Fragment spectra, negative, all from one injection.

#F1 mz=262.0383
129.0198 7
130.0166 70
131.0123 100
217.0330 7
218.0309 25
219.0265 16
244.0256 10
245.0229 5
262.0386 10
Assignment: Reads as metal adduct ion. (p = 0.60). Retention time: 8.2 min. CE 30.

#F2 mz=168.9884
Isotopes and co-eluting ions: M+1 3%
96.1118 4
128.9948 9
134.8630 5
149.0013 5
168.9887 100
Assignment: Reads as inorganic or metal-containing ion. A better scan would help confirm this. (p = 0.78). Retention time: 8.2 min. CE 30.

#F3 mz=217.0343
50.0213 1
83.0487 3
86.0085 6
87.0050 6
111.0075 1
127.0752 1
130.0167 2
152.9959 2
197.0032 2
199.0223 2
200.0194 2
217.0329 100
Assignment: Precursor loses H2O to 199.0223. Formula: undetermined. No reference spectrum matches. Retention time: 8.2 min. CE 30.

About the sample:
Organism: Homo sapiens
Instrument: Agilent 6545 QTOF
Study design: Metabolomic profiling of triple-negative breast cancer MDA-MB-231 cells with or without knockdown of the histone demethylase KDM2B. Control (empty vector) and shKDM2B cells were compared, with four biological replicates each, in positive and negative ionization modes.
Extract: 80% methanol
Strain: MDA-MB-231
Genotype: control (empty vector)
Material: breast cancer cells
Run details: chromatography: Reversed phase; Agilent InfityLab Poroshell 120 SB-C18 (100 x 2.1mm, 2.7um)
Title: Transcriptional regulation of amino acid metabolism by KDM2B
